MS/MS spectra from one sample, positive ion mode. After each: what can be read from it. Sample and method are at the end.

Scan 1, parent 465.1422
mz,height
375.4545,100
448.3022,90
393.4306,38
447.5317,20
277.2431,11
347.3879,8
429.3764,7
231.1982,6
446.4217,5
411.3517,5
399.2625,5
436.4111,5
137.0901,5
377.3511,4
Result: Best ion formula, uncertain: C23H22ClN6O3+. Much of the strong signal is not assigned to this ion. Elutes at 49.5 min.

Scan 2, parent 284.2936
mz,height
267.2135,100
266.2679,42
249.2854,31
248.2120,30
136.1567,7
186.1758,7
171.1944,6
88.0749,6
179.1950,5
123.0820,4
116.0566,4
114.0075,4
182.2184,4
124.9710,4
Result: Best ion formula, uncertain: C18H38NO+. Much of the strong signal is not assigned to this ion. Elutes at 49.7 min.

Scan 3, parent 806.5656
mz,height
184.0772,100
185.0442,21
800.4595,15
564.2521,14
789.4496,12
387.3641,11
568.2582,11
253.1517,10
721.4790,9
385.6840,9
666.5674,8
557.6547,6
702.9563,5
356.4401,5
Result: Composition C46H81NO8P+; not identified further. Elutes at 49.8 min.

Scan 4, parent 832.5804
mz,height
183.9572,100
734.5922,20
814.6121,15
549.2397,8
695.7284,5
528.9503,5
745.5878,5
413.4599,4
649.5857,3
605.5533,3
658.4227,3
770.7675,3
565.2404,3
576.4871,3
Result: Best ion formula, uncertain: C48H83NO8P+. A better scan would help confirm this. Elutes at 49.8 min.

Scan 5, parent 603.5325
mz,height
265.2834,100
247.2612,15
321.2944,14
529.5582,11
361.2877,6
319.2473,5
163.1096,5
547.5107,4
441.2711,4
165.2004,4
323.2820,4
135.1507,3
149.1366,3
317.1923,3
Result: Composition C39H71O4+; not identified further. A better scan would help confirm this. Much of the strong signal is not assigned to this ion. Elutes at 49.9 min.

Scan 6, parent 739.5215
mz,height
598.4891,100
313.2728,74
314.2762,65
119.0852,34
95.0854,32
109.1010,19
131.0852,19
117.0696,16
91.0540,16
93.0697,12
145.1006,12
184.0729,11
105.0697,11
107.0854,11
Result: By mass alone: 145.1006 C11H13+, 131.0852 C10H11+, 119.0852 C9H11+, 117.0696 C9H9+, 109.1010 C8H13+, 107.0854 C8H11+, 105.0697 C8H9+, 95.0854 C7H11+, 93.0697 C7H9+, 91.0540 C7H7+. Elutes at 49.9 min.

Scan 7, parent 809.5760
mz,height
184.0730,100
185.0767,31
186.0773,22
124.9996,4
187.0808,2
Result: A weak lead: PE 40:6, C45H78NO8P, [M+NH4]+. A better scan would help confirm this. Elutes at 50.2 min.
Peak assignments: m/z 184.0730 C5H15NO4P+

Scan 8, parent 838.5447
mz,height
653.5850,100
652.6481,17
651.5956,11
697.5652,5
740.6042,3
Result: A weak lead: PS 40:6, C46H78NO10P, [M+H]+. What was isolated is the M+2 isotope of that ion. Elutes at 50.4 min.

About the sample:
Organism or sample type: Mus musculus
Mass spectrometer: LTQ Orbitrap Velos
This injection: material: brain cortex; time: 6 days; method: LC-MS/MS lipidomics, positive mode, C18 150 mm; extract: MPLEx chloroform/methanol, lipid phase; strain: C57BL/6J; treatment: mock (PBS)
Project: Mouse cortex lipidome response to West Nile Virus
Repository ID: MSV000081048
